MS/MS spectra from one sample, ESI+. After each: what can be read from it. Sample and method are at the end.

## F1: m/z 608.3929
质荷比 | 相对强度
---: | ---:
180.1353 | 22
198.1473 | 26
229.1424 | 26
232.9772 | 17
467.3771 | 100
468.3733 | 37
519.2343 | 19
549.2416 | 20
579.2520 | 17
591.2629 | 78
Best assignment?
Best ion formula, uncertain: C30H59NO9P+. A better scan would help confirm this. Observed at 7.5 min.

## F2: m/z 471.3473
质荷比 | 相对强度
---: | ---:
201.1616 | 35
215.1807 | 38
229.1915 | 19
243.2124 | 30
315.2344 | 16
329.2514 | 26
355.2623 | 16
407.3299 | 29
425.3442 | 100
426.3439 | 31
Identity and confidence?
Best ion formula, uncertain: C30H47O4+. Observed at 7.5 min.

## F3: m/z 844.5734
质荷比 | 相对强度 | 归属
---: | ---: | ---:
184.0723 | 100 | C5H15NO4P+
243.1776 | 9 | 
333.1974 | 8 | 
435.3328 | 9 | C23H47O7+
760.4372 | 10 | 
799.4587 | 12 | 
807.9880 | 9 | 
826.5502 | 8 | 
827.4665 | 9 | 
841.5549 | 9 | 
What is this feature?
Best ion formula, uncertain: C45H83NO11P+. A better scan would help confirm this. Observed at 7.6 min.

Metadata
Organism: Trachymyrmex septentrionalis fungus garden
Acquired on: maXis
Material: fungus garden
Extract: dichloromethane/methanol
Method: C18 reversed phase, ESI, maXis Q-TOF
Title: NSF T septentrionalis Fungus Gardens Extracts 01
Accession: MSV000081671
